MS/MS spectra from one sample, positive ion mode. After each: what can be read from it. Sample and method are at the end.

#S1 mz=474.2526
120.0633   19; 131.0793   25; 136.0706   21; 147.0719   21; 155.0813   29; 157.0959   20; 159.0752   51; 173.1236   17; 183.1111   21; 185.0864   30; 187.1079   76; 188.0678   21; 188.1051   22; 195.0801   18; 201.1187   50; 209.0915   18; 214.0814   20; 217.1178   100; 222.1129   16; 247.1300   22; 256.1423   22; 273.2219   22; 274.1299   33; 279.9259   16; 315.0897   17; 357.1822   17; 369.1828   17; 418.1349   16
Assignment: Ion formula probably C20H36N5O8+. This spectrum alone may not be enough to confirm it. It comes off at 68 s.
Annotated peaks: 136.0706 C3H10N3O3+ | 155.0813 C7H11N2O2+ | 157.0959 C7H13N2O2+ | 159.0752 C6H11N2O3+ | 187.1079 C8H15N2O3+ | 195.0801 C14H11O+ | 209.0915 C10H13N2O3+ | 214.0814 C8H12N3O4+ | 217.1178 C9H17N2O4+ | 222.1129 C12H16NO3+ | 247.1300 C13H17N3O2+• | 256.1423 C15H18N3O+

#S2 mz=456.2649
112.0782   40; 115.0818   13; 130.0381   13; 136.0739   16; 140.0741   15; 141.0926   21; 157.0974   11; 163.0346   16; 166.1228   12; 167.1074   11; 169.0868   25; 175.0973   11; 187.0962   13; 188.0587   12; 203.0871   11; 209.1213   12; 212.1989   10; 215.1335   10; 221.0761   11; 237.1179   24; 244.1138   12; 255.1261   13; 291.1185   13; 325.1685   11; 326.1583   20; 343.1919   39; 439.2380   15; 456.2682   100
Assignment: Mass differences fit NH3 to 439.2380. Small ions: 167.1074 C10H15O2+, 166.1228 C10H16NO+. No confident formula. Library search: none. It comes off at 61 s.

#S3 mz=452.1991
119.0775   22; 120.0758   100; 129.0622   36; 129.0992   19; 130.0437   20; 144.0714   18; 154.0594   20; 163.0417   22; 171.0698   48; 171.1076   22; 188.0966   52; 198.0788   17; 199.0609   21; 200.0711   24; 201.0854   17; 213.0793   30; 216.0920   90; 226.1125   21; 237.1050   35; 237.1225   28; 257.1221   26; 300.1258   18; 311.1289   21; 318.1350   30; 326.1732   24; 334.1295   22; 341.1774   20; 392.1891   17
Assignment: Ranked ion formulas (unconfirmed): C25H30N3O3S+ (91% of fragment height). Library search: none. It comes off at 87 s.

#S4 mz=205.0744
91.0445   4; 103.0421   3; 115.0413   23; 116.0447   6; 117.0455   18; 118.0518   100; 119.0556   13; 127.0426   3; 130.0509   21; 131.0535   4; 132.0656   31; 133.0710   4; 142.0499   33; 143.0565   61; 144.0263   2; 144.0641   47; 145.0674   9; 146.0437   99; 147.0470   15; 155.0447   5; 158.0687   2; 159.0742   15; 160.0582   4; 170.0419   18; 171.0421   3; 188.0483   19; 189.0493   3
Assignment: Mass differences fit NH3 to 188.0483. No confident formula. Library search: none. It comes off at 57 s.

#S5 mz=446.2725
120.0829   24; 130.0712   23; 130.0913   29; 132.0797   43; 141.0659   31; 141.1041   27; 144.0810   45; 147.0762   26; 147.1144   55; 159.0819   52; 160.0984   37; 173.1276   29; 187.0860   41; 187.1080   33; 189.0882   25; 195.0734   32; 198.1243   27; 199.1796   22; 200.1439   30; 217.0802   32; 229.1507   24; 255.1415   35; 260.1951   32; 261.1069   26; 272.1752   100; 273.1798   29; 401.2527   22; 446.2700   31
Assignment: Mass differences fit CH3NO to 401.2527. Small ions: 144.0810 C10H10N+. No confident formula. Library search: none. It comes off at 100 s.

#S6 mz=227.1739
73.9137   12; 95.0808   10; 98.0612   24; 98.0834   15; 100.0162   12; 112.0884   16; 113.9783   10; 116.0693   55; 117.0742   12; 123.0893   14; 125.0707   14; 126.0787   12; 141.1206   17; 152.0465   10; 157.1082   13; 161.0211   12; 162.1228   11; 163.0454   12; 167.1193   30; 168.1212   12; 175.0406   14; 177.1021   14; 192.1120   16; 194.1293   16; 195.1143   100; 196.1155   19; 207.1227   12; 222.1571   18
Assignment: Ion formula probably C12H23N2O2+. A better scan would help confirm this. Much of the strong signal is not assigned to this ion. It comes off at 66 s.

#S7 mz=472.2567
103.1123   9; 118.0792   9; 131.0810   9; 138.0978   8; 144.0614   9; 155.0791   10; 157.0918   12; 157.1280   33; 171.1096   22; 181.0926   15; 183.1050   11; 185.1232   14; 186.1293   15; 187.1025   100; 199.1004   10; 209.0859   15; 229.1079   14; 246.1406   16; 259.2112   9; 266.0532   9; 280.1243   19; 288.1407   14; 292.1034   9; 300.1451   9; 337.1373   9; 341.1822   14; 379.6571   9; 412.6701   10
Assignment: Small ions: 103.1123 C6H15O+. No confident formula. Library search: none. It comes off at 88 s.

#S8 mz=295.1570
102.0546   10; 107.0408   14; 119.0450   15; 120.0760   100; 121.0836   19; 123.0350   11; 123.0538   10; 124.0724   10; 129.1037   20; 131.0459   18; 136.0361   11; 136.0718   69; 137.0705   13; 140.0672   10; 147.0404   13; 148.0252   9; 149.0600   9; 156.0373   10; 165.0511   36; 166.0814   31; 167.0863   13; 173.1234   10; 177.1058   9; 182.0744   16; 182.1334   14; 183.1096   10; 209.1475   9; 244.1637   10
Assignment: No confident formula. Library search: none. It comes off at 74 s.

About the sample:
Source: Homo sapiens
Instrument: maXis
Preparation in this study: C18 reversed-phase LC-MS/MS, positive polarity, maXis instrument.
Clinical group: inflammatory bowel disease
Material: stool
Method: C18 LC-MS/MS, positive mode, maXis
Study: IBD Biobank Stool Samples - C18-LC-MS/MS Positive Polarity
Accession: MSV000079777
